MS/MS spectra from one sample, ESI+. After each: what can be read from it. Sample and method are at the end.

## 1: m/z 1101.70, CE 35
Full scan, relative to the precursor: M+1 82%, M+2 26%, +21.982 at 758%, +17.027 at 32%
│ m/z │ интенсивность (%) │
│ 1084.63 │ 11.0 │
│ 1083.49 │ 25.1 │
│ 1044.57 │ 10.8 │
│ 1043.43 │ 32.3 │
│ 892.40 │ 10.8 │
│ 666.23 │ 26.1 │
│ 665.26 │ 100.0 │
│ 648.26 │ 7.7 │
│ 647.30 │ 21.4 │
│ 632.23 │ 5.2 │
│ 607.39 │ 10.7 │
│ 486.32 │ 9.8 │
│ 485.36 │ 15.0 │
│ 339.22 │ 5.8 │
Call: [M+H]+ of C60H92N8O11; a weak lead is Aureobasidin A, CCC(C)C1NC(=O)C2CCCN2C(=O)C(Cc2ccccc2)N(C)C(=O)C(Cc2ccccc2)NC(=O)C(C(C)C)N(C)C(=O)C(C(C)CC)OC(=O)C(C(C)(C)O)N(C)C(=O)C(CC(C)C)NC(=O)C(C(C)C)N(C)C1=O or something close to it. This scan alone may not settle the call. Estimated probability 0.52. Eluted at 42.0 min.
Ranked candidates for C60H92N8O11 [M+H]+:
  Aureobasidin A, CCC(C)C1NC(=O)C2CCCN2C(=O)C(Cc2ccccc2)N(C)C(=O)C(Cc2ccccc2)NC(=O)C(C(C)C)N(C)C(=O)C(C(C)CC)OC(=O)C(C(C)(C)O)N(C)C(=O)C(CC(C)C)NC(=O)C(C(C)C)N(C)C1=O 0.52
  CCC(C)C1OC(=O)C(C(C)(C)O)N(C)C(=O)C(CC(C)C)NC(=O)C(C(C)C)N(C)C(=O)C(CC(C)C)NC(=O)C2CCCN2C(=O)C(Cc2ccccc2)N(C)C(=O)C(Cc2ccccc2)NC(=O)C(C(C)C)N(C)C1=O 0.09
  CCC(C)C1NC(=O)C2CCCN2C(=O)C(Cc2ccccc2)N(C)C(=O)C(Cc2ccccc2)NC(=O)C(C(C)C)N(C)C(=O)C(C(C)CC)OC(=O)C(C(O)CC)N(C)C(=O)C(CC(C)C)NC(=O)C(C(C)C)N(C)C1=O 0.04
  CCC(C)C1NC(=O)C2CCCN2C(=O)C(Cc2ccccc2)N(C)C(=O)C(Cc2ccccc2)NC(=O)C(C(C)C)N(C)C(=O)C(C(C)CC)OC(=O)C(C(C)CO)N(C)C(=O)C(CC(C)C)NC(=O)C(C(C)C)N(C)C1=O 0.04
  something else 0.31

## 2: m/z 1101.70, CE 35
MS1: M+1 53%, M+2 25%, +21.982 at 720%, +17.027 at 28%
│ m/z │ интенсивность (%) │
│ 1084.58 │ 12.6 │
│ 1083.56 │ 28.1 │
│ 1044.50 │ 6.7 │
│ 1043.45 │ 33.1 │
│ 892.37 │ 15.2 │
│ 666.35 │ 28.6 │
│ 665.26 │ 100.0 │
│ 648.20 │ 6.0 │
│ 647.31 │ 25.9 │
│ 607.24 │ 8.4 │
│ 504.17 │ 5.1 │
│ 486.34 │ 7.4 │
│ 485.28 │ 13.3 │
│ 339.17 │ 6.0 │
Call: [M+H]+ of C60H92N8O11; a weak lead is Aureobasidin A, CCC(C)C1NC(=O)C2CCCN2C(=O)C(Cc2ccccc2)N(C)C(=O)C(Cc2ccccc2)NC(=O)C(C(C)C)N(C)C(=O)C(C(C)CC)OC(=O)C(C(C)(C)O)N(C)C(=O)C(CC(C)C)NC(=O)C(C(C)C)N(C)C1=O or something close to it. This scan alone may not settle the call. Estimated probability 0.52. Eluted at 42.0 min.
Ranked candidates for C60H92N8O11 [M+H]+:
  Aureobasidin A, CCC(C)C1NC(=O)C2CCCN2C(=O)C(Cc2ccccc2)N(C)C(=O)C(Cc2ccccc2)NC(=O)C(C(C)C)N(C)C(=O)C(C(C)CC)OC(=O)C(C(C)(C)O)N(C)C(=O)C(CC(C)C)NC(=O)C(C(C)C)N(C)C1=O 0.52
  CCC(C)C1OC(=O)C(C(C)(C)O)N(C)C(=O)C(CC(C)C)NC(=O)C(C(C)C)N(C)C(=O)C(CC(C)C)NC(=O)C2CCCN2C(=O)C(Cc2ccccc2)N(C)C(=O)C(Cc2ccccc2)NC(=O)C(C(C)C)N(C)C1=O 0.09
  CCC(C)C1NC(=O)C2CCCN2C(=O)C(Cc2ccccc2)N(C)C(=O)C(Cc2ccccc2)NC(=O)C(C(C)C)N(C)C(=O)C(C(C)CC)OC(=O)C(C(O)CC)N(C)C(=O)C(CC(C)C)NC(=O)C(C(C)C)N(C)C1=O 0.04
  CCC(C)C1NC(=O)C2CCCN2C(=O)C(Cc2ccccc2)N(C)C(=O)C(Cc2ccccc2)NC(=O)C(C(C)C)N(C)C(=O)C(C(C)CC)OC(=O)C(C(C)CO)N(C)C(=O)C(CC(C)C)NC(=O)C(C(C)C)N(C)C1=O 0.04
  something else 0.31

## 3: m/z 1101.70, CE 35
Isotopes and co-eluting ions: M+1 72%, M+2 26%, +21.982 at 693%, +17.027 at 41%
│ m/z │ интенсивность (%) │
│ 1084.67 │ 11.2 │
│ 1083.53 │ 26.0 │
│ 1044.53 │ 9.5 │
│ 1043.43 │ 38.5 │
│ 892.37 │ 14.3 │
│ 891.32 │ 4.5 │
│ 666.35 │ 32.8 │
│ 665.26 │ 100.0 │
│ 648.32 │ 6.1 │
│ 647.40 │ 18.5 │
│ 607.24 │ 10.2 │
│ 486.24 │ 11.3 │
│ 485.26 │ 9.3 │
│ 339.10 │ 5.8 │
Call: [M+H]+ of C60H92N8O11; a weak lead is Aureobasidin A, CCC(C)C1NC(=O)C2CCCN2C(=O)C(Cc2ccccc2)N(C)C(=O)C(Cc2ccccc2)NC(=O)C(C(C)C)N(C)C(=O)C(C(C)CC)OC(=O)C(C(C)(C)O)N(C)C(=O)C(CC(C)C)NC(=O)C(C(C)C)N(C)C1=O or something close to it. This scan alone may not settle the call. Estimated probability 0.52. Eluted at 42.1 min.
Ranked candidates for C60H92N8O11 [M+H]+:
  Aureobasidin A, CCC(C)C1NC(=O)C2CCCN2C(=O)C(Cc2ccccc2)N(C)C(=O)C(Cc2ccccc2)NC(=O)C(C(C)C)N(C)C(=O)C(C(C)CC)OC(=O)C(C(C)(C)O)N(C)C(=O)C(CC(C)C)NC(=O)C(C(C)C)N(C)C1=O 0.52
  CCC(C)C1OC(=O)C(C(C)(C)O)N(C)C(=O)C(CC(C)C)NC(=O)C(C(C)C)N(C)C(=O)C(CC(C)C)NC(=O)C2CCCN2C(=O)C(Cc2ccccc2)N(C)C(=O)C(Cc2ccccc2)NC(=O)C(C(C)C)N(C)C1=O 0.09
  CCC(C)C1NC(=O)C2CCCN2C(=O)C(Cc2ccccc2)N(C)C(=O)C(Cc2ccccc2)NC(=O)C(C(C)C)N(C)C(=O)C(C(C)CC)OC(=O)C(C(O)CC)N(C)C(=O)C(CC(C)C)NC(=O)C(C(C)C)N(C)C1=O 0.04
  CCC(C)C1NC(=O)C2CCCN2C(=O)C(Cc2ccccc2)N(C)C(=O)C(Cc2ccccc2)NC(=O)C(C(C)C)N(C)C(=O)C(C(C)CC)OC(=O)C(C(C)CO)N(C)C(=O)C(CC(C)C)NC(=O)C(C(C)C)N(C)C1=O 0.04
  something else 0.31

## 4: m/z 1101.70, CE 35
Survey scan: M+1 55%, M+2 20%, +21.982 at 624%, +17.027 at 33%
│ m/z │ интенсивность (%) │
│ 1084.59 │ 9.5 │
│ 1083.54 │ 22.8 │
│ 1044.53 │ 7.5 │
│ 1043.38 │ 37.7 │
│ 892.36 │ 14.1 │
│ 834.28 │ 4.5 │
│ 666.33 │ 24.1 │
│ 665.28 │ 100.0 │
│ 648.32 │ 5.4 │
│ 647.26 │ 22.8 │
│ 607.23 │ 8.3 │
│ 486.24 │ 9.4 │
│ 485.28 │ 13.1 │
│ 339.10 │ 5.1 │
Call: [M+H]+ of C60H92N8O11; a weak lead is Aureobasidin A, CCC(C)C1NC(=O)C2CCCN2C(=O)C(Cc2ccccc2)N(C)C(=O)C(Cc2ccccc2)NC(=O)C(C(C)C)N(C)C(=O)C(C(C)CC)OC(=O)C(C(C)(C)O)N(C)C(=O)C(CC(C)C)NC(=O)C(C(C)C)N(C)C1=O or something close to it. This scan alone may not settle the call. Estimated probability 0.52. Eluted at 42.1 min.
Ranked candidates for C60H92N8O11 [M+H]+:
  Aureobasidin A, CCC(C)C1NC(=O)C2CCCN2C(=O)C(Cc2ccccc2)N(C)C(=O)C(Cc2ccccc2)NC(=O)C(C(C)C)N(C)C(=O)C(C(C)CC)OC(=O)C(C(C)(C)O)N(C)C(=O)C(CC(C)C)NC(=O)C(C(C)C)N(C)C1=O 0.52
  CCC(C)C1OC(=O)C(C(C)(C)O)N(C)C(=O)C(CC(C)C)NC(=O)C(C(C)C)N(C)C(=O)C(CC(C)C)NC(=O)C2CCCN2C(=O)C(Cc2ccccc2)N(C)C(=O)C(Cc2ccccc2)NC(=O)C(C(C)C)N(C)C1=O 0.09
  CCC(C)C1NC(=O)C2CCCN2C(=O)C(Cc2ccccc2)N(C)C(=O)C(Cc2ccccc2)NC(=O)C(C(C)C)N(C)C(=O)C(C(C)CC)OC(=O)C(C(O)CC)N(C)C(=O)C(CC(C)C)NC(=O)C(C(C)C)N(C)C1=O 0.04
  CCC(C)C1NC(=O)C2CCCN2C(=O)C(Cc2ccccc2)N(C)C(=O)C(Cc2ccccc2)NC(=O)C(C(C)C)N(C)C(=O)C(C(C)CC)OC(=O)C(C(C)CO)N(C)C(=O)C(CC(C)C)NC(=O)C(C(C)C)N(C)C1=O 0.04
  something else 0.31

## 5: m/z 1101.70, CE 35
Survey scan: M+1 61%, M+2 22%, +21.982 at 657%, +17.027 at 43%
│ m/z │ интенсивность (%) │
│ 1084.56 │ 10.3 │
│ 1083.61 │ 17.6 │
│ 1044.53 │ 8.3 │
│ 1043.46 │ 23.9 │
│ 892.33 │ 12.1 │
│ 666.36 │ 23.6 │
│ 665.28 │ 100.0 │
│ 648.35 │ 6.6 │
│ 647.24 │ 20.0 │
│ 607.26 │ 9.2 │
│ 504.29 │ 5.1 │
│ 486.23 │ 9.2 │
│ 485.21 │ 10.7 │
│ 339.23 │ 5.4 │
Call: [M+H]+ of C60H92N8O11; a weak lead is Aureobasidin A, CCC(C)C1NC(=O)C2CCCN2C(=O)C(Cc2ccccc2)N(C)C(=O)C(Cc2ccccc2)NC(=O)C(C(C)C)N(C)C(=O)C(C(C)CC)OC(=O)C(C(C)(C)O)N(C)C(=O)C(CC(C)C)NC(=O)C(C(C)C)N(C)C1=O or something close to it. This scan alone may not settle the call. Estimated probability 0.52. Eluted at 42.1 min.
Ranked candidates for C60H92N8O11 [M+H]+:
  Aureobasidin A, CCC(C)C1NC(=O)C2CCCN2C(=O)C(Cc2ccccc2)N(C)C(=O)C(Cc2ccccc2)NC(=O)C(C(C)C)N(C)C(=O)C(C(C)CC)OC(=O)C(C(C)(C)O)N(C)C(=O)C(CC(C)C)NC(=O)C(C(C)C)N(C)C1=O 0.52
  CCC(C)C1OC(=O)C(C(C)(C)O)N(C)C(=O)C(CC(C)C)NC(=O)C(C(C)C)N(C)C(=O)C(CC(C)C)NC(=O)C2CCCN2C(=O)C(Cc2ccccc2)N(C)C(=O)C(Cc2ccccc2)NC(=O)C(C(C)C)N(C)C1=O 0.09
  CCC(C)C1NC(=O)C2CCCN2C(=O)C(Cc2ccccc2)N(C)C(=O)C(Cc2ccccc2)NC(=O)C(C(C)C)N(C)C(=O)C(C(C)CC)OC(=O)C(C(O)CC)N(C)C(=O)C(CC(C)C)NC(=O)C(C(C)C)N(C)C1=O 0.04
  CCC(C)C1NC(=O)C2CCCN2C(=O)C(Cc2ccccc2)N(C)C(=O)C(Cc2ccccc2)NC(=O)C(C(C)C)N(C)C(=O)C(C(C)CC)OC(=O)C(C(C)CO)N(C)C(=O)C(CC(C)C)NC(=O)C(C(C)C)N(C)C1=O 0.04
  something else 0.31

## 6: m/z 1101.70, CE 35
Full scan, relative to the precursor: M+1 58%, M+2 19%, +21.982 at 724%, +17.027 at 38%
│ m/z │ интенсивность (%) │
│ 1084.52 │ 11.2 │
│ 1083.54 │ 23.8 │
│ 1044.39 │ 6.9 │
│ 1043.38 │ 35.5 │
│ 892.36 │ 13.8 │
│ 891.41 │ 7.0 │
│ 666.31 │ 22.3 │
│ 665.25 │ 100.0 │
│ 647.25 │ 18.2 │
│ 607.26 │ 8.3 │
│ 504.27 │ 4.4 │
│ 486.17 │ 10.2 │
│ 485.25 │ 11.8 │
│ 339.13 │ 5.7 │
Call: [M+H]+ of C60H92N8O11; a weak lead is Aureobasidin A, CCC(C)C1NC(=O)C2CCCN2C(=O)C(Cc2ccccc2)N(C)C(=O)C(Cc2ccccc2)NC(=O)C(C(C)C)N(C)C(=O)C(C(C)CC)OC(=O)C(C(C)(C)O)N(C)C(=O)C(CC(C)C)NC(=O)C(C(C)C)N(C)C1=O or something close to it. This scan alone may not settle the call. Estimated probability 0.52. Eluted at 42.0 min.
Ranked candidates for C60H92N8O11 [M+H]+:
  Aureobasidin A, CCC(C)C1NC(=O)C2CCCN2C(=O)C(Cc2ccccc2)N(C)C(=O)C(Cc2ccccc2)NC(=O)C(C(C)C)N(C)C(=O)C(C(C)CC)OC(=O)C(C(C)(C)O)N(C)C(=O)C(CC(C)C)NC(=O)C(C(C)C)N(C)C1=O 0.52
  CCC(C)C1OC(=O)C(C(C)(C)O)N(C)C(=O)C(CC(C)C)NC(=O)C(C(C)C)N(C)C(=O)C(CC(C)C)NC(=O)C2CCCN2C(=O)C(Cc2ccccc2)N(C)C(=O)C(Cc2ccccc2)NC(=O)C(C(C)C)N(C)C1=O 0.09
  CCC(C)C1NC(=O)C2CCCN2C(=O)C(Cc2ccccc2)N(C)C(=O)C(Cc2ccccc2)NC(=O)C(C(C)C)N(C)C(=O)C(C(C)CC)OC(=O)C(C(O)CC)N(C)C(=O)C(CC(C)C)NC(=O)C(C(C)C)N(C)C1=O 0.04
  CCC(C)C1NC(=O)C2CCCN2C(=O)C(Cc2ccccc2)N(C)C(=O)C(Cc2ccccc2)NC(=O)C(C(C)C)N(C)C(=O)C(C(C)CC)OC(=O)C(C(C)CO)N(C)C(=O)C(CC(C)C)NC(=O)C(C(C)C)N(C)C1=O 0.04
  something else 0.31

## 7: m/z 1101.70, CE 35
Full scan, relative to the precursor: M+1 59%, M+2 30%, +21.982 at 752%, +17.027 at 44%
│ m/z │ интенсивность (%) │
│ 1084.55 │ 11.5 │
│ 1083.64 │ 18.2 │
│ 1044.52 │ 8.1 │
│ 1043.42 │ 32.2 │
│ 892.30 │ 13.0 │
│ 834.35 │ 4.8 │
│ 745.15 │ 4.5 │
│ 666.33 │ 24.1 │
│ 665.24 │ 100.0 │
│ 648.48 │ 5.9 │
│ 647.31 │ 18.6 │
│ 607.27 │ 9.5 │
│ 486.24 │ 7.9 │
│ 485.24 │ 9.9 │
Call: [M+H]+ of C60H92N8O11; a weak lead is Aureobasidin A, CCC(C)C1NC(=O)C2CCCN2C(=O)C(Cc2ccccc2)N(C)C(=O)C(Cc2ccccc2)NC(=O)C(C(C)C)N(C)C(=O)C(C(C)CC)OC(=O)C(C(C)(C)O)N(C)C(=O)C(CC(C)C)NC(=O)C(C(C)C)N(C)C1=O or something close to it. This scan alone may not settle the call. Estimated probability 0.52. Eluted at 42.2 min.
Ranked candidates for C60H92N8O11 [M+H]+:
  Aureobasidin A, CCC(C)C1NC(=O)C2CCCN2C(=O)C(Cc2ccccc2)N(C)C(=O)C(Cc2ccccc2)NC(=O)C(C(C)C)N(C)C(=O)C(C(C)CC)OC(=O)C(C(C)(C)O)N(C)C(=O)C(CC(C)C)NC(=O)C(C(C)C)N(C)C1=O 0.52
  CCC(C)C1OC(=O)C(C(C)(C)O)N(C)C(=O)C(CC(C)C)NC(=O)C(C(C)C)N(C)C(=O)C(CC(C)C)NC(=O)C2CCCN2C(=O)C(Cc2ccccc2)N(C)C(=O)C(Cc2ccccc2)NC(=O)C(C(C)C)N(C)C1=O 0.09
  CCC(C)C1NC(=O)C2CCCN2C(=O)C(Cc2ccccc2)N(C)C(=O)C(Cc2ccccc2)NC(=O)C(C(C)C)N(C)C(=O)C(C(C)CC)OC(=O)C(C(O)CC)N(C)C(=O)C(CC(C)C)NC(=O)C(C(C)C)N(C)C1=O 0.04
  CCC(C)C1NC(=O)C2CCCN2C(=O)C(Cc2ccccc2)N(C)C(=O)C(Cc2ccccc2)NC(=O)C(C(C)C)N(C)C(=O)C(C(C)CC)OC(=O)C(C(C)CO)N(C)C(=O)C(CC(C)C)NC(=O)C(C(C)C)N(C)C1=O 0.04
  something else 0.31

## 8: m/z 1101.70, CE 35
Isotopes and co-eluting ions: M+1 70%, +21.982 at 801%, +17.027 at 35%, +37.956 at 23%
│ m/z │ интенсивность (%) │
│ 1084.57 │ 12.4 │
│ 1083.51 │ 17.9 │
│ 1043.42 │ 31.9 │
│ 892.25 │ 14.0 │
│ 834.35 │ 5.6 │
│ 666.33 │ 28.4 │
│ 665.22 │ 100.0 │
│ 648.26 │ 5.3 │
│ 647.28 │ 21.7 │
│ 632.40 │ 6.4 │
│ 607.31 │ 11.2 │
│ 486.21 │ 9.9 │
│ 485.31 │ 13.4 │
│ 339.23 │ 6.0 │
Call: [M+H]+ of C60H92N8O11; a weak lead is Aureobasidin A, CCC(C)C1NC(=O)C2CCCN2C(=O)C(Cc2ccccc2)N(C)C(=O)C(Cc2ccccc2)NC(=O)C(C(C)C)N(C)C(=O)C(C(C)CC)OC(=O)C(C(C)(C)O)N(C)C(=O)C(CC(C)C)NC(=O)C(C(C)C)N(C)C1=O or something close to it. This scan alone may not settle the call. Estimated probability 0.52. Eluted at 42.0 min.
Ranked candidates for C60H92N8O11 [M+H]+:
  Aureobasidin A, CCC(C)C1NC(=O)C2CCCN2C(=O)C(Cc2ccccc2)N(C)C(=O)C(Cc2ccccc2)NC(=O)C(C(C)C)N(C)C(=O)C(C(C)CC)OC(=O)C(C(C)(C)O)N(C)C(=O)C(CC(C)C)NC(=O)C(C(C)C)N(C)C1=O 0.52
  CCC(C)C1OC(=O)C(C(C)(C)O)N(C)C(=O)C(CC(C)C)NC(=O)C(C(C)C)N(C)C(=O)C(CC(C)C)NC(=O)C2CCCN2C(=O)C(Cc2ccccc2)N(C)C(=O)C(Cc2ccccc2)NC(=O)C(C(C)C)N(C)C1=O 0.09
  CCC(C)C1NC(=O)C2CCCN2C(=O)C(Cc2ccccc2)N(C)C(=O)C(Cc2ccccc2)NC(=O)C(C(C)C)N(C)C(=O)C(C(C)CC)OC(=O)C(C(O)CC)N(C)C(=O)C(CC(C)C)NC(=O)C(C(C)C)N(C)C1=O 0.04
  CCC(C)C1NC(=O)C2CCCN2C(=O)C(Cc2ccccc2)N(C)C(=O)C(Cc2ccccc2)NC(=O)C(C(C)C)N(C)C(=O)C(C(C)CC)OC(=O)C(C(C)CO)N(C)C(=O)C(CC(C)C)NC(=O)C(C(C)C)N(C)C1=O 0.04
  something else 0.31

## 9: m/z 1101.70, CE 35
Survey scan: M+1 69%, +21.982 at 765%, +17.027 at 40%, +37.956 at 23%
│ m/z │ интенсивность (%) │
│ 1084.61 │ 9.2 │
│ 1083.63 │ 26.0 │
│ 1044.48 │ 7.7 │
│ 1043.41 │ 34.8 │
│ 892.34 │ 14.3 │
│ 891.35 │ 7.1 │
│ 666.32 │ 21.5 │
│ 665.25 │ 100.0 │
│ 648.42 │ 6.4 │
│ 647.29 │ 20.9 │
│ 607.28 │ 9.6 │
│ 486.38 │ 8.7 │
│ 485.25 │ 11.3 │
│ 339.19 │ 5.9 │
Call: [M+H]+ of C60H92N8O11; a weak lead is Aureobasidin A, CCC(C)C1NC(=O)C2CCCN2C(=O)C(Cc2ccccc2)N(C)C(=O)C(Cc2ccccc2)NC(=O)C(C(C)C)N(C)C(=O)C(C(C)CC)OC(=O)C(C(C)(C)O)N(C)C(=O)C(CC(C)C)NC(=O)C(C(C)C)N(C)C1=O or something close to it. This scan alone may not settle the call. Estimated probability 0.52. Eluted at 42.0 min.
Ranked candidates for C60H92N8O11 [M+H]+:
  Aureobasidin A, CCC(C)C1NC(=O)C2CCCN2C(=O)C(Cc2ccccc2)N(C)C(=O)C(Cc2ccccc2)NC(=O)C(C(C)C)N(C)C(=O)C(C(C)CC)OC(=O)C(C(C)(C)O)N(C)C(=O)C(CC(C)C)NC(=O)C(C(C)C)N(C)C1=O 0.52
  CCC(C)C1OC(=O)C(C(C)(C)O)N(C)C(=O)C(CC(C)C)NC(=O)C(C(C)C)N(C)C(=O)C(CC(C)C)NC(=O)C2CCCN2C(=O)C(Cc2ccccc2)N(C)C(=O)C(Cc2ccccc2)NC(=O)C(C(C)C)N(C)C1=O 0.09
  CCC(C)C1NC(=O)C2CCCN2C(=O)C(Cc2ccccc2)N(C)C(=O)C(Cc2ccccc2)NC(=O)C(C(C)C)N(C)C(=O)C(C(C)CC)OC(=O)C(C(O)CC)N(C)C(=O)C(CC(C)C)NC(=O)C(C(C)C)N(C)C1=O 0.04
  CCC(C)C1NC(=O)C2CCCN2C(=O)C(Cc2ccccc2)N(C)C(=O)C(Cc2ccccc2)NC(=O)C(C(C)C)N(C)C(=O)C(C(C)CC)OC(=O)C(C(C)CO)N(C)C(=O)C(CC(C)C)NC(=O)C(C(C)C)N(C)C1=O 0.04
  something else 0.31

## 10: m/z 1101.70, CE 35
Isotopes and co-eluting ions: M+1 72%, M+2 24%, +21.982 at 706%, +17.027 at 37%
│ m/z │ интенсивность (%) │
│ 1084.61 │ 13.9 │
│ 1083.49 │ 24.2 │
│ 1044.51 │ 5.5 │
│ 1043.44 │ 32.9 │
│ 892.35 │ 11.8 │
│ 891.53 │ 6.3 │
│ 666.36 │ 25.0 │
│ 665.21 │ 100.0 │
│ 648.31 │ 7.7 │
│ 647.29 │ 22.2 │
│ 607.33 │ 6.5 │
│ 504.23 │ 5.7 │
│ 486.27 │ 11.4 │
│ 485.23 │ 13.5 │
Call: [M+H]+ of C60H92N8O11; a weak lead is Aureobasidin A, CCC(C)C1NC(=O)C2CCCN2C(=O)C(Cc2ccccc2)N(C)C(=O)C(Cc2ccccc2)NC(=O)C(C(C)C)N(C)C(=O)C(C(C)CC)OC(=O)C(C(C)(C)O)N(C)C(=O)C(CC(C)C)NC(=O)C(C(C)C)N(C)C1=O or something close to it. This scan alone may not settle the call. Estimated probability 0.52. Eluted at 42.1 min.
Ranked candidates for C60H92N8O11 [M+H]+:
  Aureobasidin A, CCC(C)C1NC(=O)C2CCCN2C(=O)C(Cc2ccccc2)N(C)C(=O)C(Cc2ccccc2)NC(=O)C(C(C)C)N(C)C(=O)C(C(C)CC)OC(=O)C(C(C)(C)O)N(C)C(=O)C(CC(C)C)NC(=O)C(C(C)C)N(C)C1=O 0.52
  CCC(C)C1OC(=O)C(C(C)(C)O)N(C)C(=O)C(CC(C)C)NC(=O)C(C(C)C)N(C)C(=O)C(CC(C)C)NC(=O)C2CCCN2C(=O)C(Cc2ccccc2)N(C)C(=O)C(Cc2ccccc2)NC(=O)C(C(C)C)N(C)C1=O 0.09
  CCC(C)C1NC(=O)C2CCCN2C(=O)C(Cc2ccccc2)N(C)C(=O)C(Cc2ccccc2)NC(=O)C(C(C)C)N(C)C(=O)C(C(C)CC)OC(=O)C(C(O)CC)N(C)C(=O)C(CC(C)C)NC(=O)C(C(C)C)N(C)C1=O 0.04
  CCC(C)C1NC(=O)C2CCCN2C(=O)C(Cc2ccccc2)N(C)C(=O)C(Cc2ccccc2)NC(=O)C(C(C)C)N(C)C(=O)C(C(C)CC)OC(=O)C(C(C)CO)N(C)C(=O)C(CC(C)C)NC(=O)C(C(C)C)N(C)C1=O 0.04
  something else 0.31

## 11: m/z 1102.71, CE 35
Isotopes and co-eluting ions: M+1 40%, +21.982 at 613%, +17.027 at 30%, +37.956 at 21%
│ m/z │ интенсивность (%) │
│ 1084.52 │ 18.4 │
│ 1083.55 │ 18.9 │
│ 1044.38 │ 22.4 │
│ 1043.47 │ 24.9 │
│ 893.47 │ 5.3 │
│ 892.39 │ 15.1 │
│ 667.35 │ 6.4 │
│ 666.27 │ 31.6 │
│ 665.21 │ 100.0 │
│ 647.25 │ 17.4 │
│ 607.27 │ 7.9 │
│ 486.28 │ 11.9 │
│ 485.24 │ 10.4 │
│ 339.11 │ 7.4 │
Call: [M+H]+ of C60H92N8O11; a weak lead is Aureobasidin A, CCC(C)C1NC(=O)C2CCCN2C(=O)C(Cc2ccccc2)N(C)C(=O)C(Cc2ccccc2)NC(=O)C(C(C)C)N(C)C(=O)C(C(C)CC)OC(=O)C(C(C)(C)O)N(C)C(=O)C(CC(C)C)NC(=O)C(C(C)C)N(C)C1=O or something close to it. What was isolated is the M+1 isotope of that ion. Estimated probability 0.52. Eluted at 41.9 min.

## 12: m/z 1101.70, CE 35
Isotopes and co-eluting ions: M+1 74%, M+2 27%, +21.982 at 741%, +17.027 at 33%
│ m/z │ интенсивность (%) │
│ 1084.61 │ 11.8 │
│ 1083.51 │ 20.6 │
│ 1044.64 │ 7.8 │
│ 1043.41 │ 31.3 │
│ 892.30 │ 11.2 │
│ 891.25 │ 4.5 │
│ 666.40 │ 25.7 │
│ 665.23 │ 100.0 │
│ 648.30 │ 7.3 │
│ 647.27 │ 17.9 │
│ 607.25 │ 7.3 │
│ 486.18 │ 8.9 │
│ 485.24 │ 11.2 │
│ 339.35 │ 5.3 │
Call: [M+H]+ of C60H92N8O11; a weak lead is Aureobasidin A, CCC(C)C1NC(=O)C2CCCN2C(=O)C(Cc2ccccc2)N(C)C(=O)C(Cc2ccccc2)NC(=O)C(C(C)C)N(C)C(=O)C(C(C)CC)OC(=O)C(C(C)(C)O)N(C)C(=O)C(CC(C)C)NC(=O)C(C(C)C)N(C)C1=O or something close to it. This scan alone may not settle the call. Estimated probability 0.52. Eluted at 42.1 min.
Ranked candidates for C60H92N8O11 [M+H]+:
  Aureobasidin A, CCC(C)C1NC(=O)C2CCCN2C(=O)C(Cc2ccccc2)N(C)C(=O)C(Cc2ccccc2)NC(=O)C(C(C)C)N(C)C(=O)C(C(C)CC)OC(=O)C(C(C)(C)O)N(C)C(=O)C(CC(C)C)NC(=O)C(C(C)C)N(C)C1=O 0.52
  CCC(C)C1OC(=O)C(C(C)(C)O)N(C)C(=O)C(CC(C)C)NC(=O)C(C(C)C)N(C)C(=O)C(CC(C)C)NC(=O)C2CCCN2C(=O)C(Cc2ccccc2)N(C)C(=O)C(Cc2ccccc2)NC(=O)C(C(C)C)N(C)C1=O 0.09
  CCC(C)C1NC(=O)C2CCCN2C(=O)C(Cc2ccccc2)N(C)C(=O)C(Cc2ccccc2)NC(=O)C(C(C)C)N(C)C(=O)C(C(C)CC)OC(=O)C(C(O)CC)N(C)C(=O)C(CC(C)C)NC(=O)C(C(C)C)N(C)C1=O 0.04
  CCC(C)C1NC(=O)C2CCCN2C(=O)C(Cc2ccccc2)N(C)C(=O)C(Cc2ccccc2)NC(=O)C(C(C)C)N(C)C(=O)C(C(C)CC)OC(=O)C(C(C)CO)N(C)C(=O)C(CC(C)C)NC(=O)C(C(C)C)N(C)C1=O 0.04
  something else 0.31

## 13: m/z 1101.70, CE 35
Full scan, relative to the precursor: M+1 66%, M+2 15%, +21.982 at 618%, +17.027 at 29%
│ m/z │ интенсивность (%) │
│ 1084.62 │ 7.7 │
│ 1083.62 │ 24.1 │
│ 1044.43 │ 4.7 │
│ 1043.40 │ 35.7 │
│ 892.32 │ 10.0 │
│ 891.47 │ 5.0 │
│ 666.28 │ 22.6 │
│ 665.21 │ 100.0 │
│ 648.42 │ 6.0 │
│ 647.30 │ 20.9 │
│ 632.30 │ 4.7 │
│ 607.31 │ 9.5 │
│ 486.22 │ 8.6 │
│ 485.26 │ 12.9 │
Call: [M+H]+ of C60H92N8O11; a weak lead is Aureobasidin A, CCC(C)C1NC(=O)C2CCCN2C(=O)C(Cc2ccccc2)N(C)C(=O)C(Cc2ccccc2)NC(=O)C(C(C)C)N(C)C(=O)C(C(C)CC)OC(=O)C(C(C)(C)O)N(C)C(=O)C(CC(C)C)NC(=O)C(C(C)C)N(C)C1=O or something close to it. This scan alone may not settle the call. Estimated probability 0.52. Eluted at 42.0 min.
Ranked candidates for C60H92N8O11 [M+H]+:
  Aureobasidin A, CCC(C)C1NC(=O)C2CCCN2C(=O)C(Cc2ccccc2)N(C)C(=O)C(Cc2ccccc2)NC(=O)C(C(C)C)N(C)C(=O)C(C(C)CC)OC(=O)C(C(C)(C)O)N(C)C(=O)C(CC(C)C)NC(=O)C(C(C)C)N(C)C1=O 0.52
  CCC(C)C1OC(=O)C(C(C)(C)O)N(C)C(=O)C(CC(C)C)NC(=O)C(C(C)C)N(C)C(=O)C(CC(C)C)NC(=O)C2CCCN2C(=O)C(Cc2ccccc2)N(C)C(=O)C(Cc2ccccc2)NC(=O)C(C(C)C)N(C)C1=O 0.09
  CCC(C)C1NC(=O)C2CCCN2C(=O)C(Cc2ccccc2)N(C)C(=O)C(Cc2ccccc2)NC(=O)C(C(C)C)N(C)C(=O)C(C(C)CC)OC(=O)C(C(O)CC)N(C)C(=O)C(CC(C)C)NC(=O)C(C(C)C)N(C)C1=O 0.04
  CCC(C)C1NC(=O)C2CCCN2C(=O)C(Cc2ccccc2)N(C)C(=O)C(Cc2ccccc2)NC(=O)C(C(C)C)N(C)C(=O)C(C(C)CC)OC(=O)C(C(C)CO)N(C)C(=O)C(CC(C)C)NC(=O)C(C(C)C)N(C)C1=O 0.04
  something else 0.31

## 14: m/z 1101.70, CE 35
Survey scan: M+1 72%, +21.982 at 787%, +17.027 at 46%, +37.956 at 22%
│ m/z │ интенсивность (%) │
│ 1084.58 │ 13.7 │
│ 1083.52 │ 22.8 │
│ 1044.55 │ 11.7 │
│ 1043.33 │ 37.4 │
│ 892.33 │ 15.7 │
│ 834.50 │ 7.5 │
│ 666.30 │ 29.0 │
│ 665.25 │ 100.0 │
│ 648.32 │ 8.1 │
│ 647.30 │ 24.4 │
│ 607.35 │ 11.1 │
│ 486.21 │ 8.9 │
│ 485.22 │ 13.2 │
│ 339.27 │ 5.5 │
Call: [M+H]+ of C60H92N8O11; a weak lead is Aureobasidin A, CCC(C)C1NC(=O)C2CCCN2C(=O)C(Cc2ccccc2)N(C)C(=O)C(Cc2ccccc2)NC(=O)C(C(C)C)N(C)C(=O)C(C(C)CC)OC(=O)C(C(C)(C)O)N(C)C(=O)C(CC(C)C)NC(=O)C(C(C)C)N(C)C1=O or something close to it. This scan alone may not settle the call. Estimated probability 0.52. Eluted at 42.1 min.
Ranked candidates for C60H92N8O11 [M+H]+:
  Aureobasidin A, CCC(C)C1NC(=O)C2CCCN2C(=O)C(Cc2ccccc2)N(C)C(=O)C(Cc2ccccc2)NC(=O)C(C(C)C)N(C)C(=O)C(C(C)CC)OC(=O)C(C(C)(C)O)N(C)C(=O)C(CC(C)C)NC(=O)C(C(C)C)N(C)C1=O 0.52
  CCC(C)C1OC(=O)C(C(C)(C)O)N(C)C(=O)C(CC(C)C)NC(=O)C(C(C)C)N(C)C(=O)C(CC(C)C)NC(=O)C2CCCN2C(=O)C(Cc2ccccc2)N(C)C(=O)C(Cc2ccccc2)NC(=O)C(C(C)C)N(C)C1=O 0.09
  CCC(C)C1NC(=O)C2CCCN2C(=O)C(Cc2ccccc2)N(C)C(=O)C(Cc2ccccc2)NC(=O)C(C(C)C)N(C)C(=O)C(C(C)CC)OC(=O)C(C(O)CC)N(C)C(=O)C(CC(C)C)NC(=O)C(C(C)C)N(C)C1=O 0.04
  CCC(C)C1NC(=O)C2CCCN2C(=O)C(Cc2ccccc2)N(C)C(=O)C(Cc2ccccc2)NC(=O)C(C(C)C)N(C)C(=O)C(C(C)CC)OC(=O)C(C(C)CO)N(C)C(=O)C(CC(C)C)NC(=O)C(C(C)C)N(C)C1=O 0.04
  something else 0.31

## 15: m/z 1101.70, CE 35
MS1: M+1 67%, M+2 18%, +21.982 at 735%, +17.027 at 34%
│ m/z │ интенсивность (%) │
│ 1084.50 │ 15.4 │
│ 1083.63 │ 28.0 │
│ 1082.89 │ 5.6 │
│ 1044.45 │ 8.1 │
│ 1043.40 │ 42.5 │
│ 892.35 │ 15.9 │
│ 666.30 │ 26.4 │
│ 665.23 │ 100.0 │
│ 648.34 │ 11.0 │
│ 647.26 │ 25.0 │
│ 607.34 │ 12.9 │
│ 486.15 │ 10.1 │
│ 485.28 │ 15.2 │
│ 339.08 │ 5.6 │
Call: [M+H]+ of C60H92N8O11; a weak lead is Aureobasidin A, CCC(C)C1NC(=O)C2CCCN2C(=O)C(Cc2ccccc2)N(C)C(=O)C(Cc2ccccc2)NC(=O)C(C(C)C)N(C)C(=O)C(C(C)CC)OC(=O)C(C(C)(C)O)N(C)C(=O)C(CC(C)C)NC(=O)C(C(C)C)N(C)C1=O or something close to it. This scan alone may not settle the call. Estimated probability 0.52. Eluted at 42.1 min.
Ranked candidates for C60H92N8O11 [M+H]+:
  Aureobasidin A, CCC(C)C1NC(=O)C2CCCN2C(=O)C(Cc2ccccc2)N(C)C(=O)C(Cc2ccccc2)NC(=O)C(C(C)C)N(C)C(=O)C(C(C)CC)OC(=O)C(C(C)(C)O)N(C)C(=O)C(CC(C)C)NC(=O)C(C(C)C)N(C)C1=O 0.52
  CCC(C)C1OC(=O)C(C(C)(C)O)N(C)C(=O)C(CC(C)C)NC(=O)C(C(C)C)N(C)C(=O)C(CC(C)C)NC(=O)C2CCCN2C(=O)C(Cc2ccccc2)N(C)C(=O)C(Cc2ccccc2)NC(=O)C(C(C)C)N(C)C1=O 0.09
  CCC(C)C1NC(=O)C2CCCN2C(=O)C(Cc2ccccc2)N(C)C(=O)C(Cc2ccccc2)NC(=O)C(C(C)C)N(C)C(=O)C(C(C)CC)OC(=O)C(C(O)CC)N(C)C(=O)C(CC(C)C)NC(=O)C(C(C)C)N(C)C1=O 0.04
  CCC(C)C1NC(=O)C2CCCN2C(=O)C(Cc2ccccc2)N(C)C(=O)C(Cc2ccccc2)NC(=O)C(C(C)C)N(C)C(=O)C(C(C)CC)OC(=O)C(C(C)CO)N(C)C(=O)C(CC(C)C)NC(=O)C(C(C)C)N(C)C1=O 0.04
  something else 0.31

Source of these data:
Listed for the study as a whole: Arabidopsis thaliana, blank sample
Instrument: LTQ-FT (Thermo Fisher Scientific)
Sample metadata: tissue: leaf; organism: Arabidopsis thaliana; ecotype: Col-0
Dataset: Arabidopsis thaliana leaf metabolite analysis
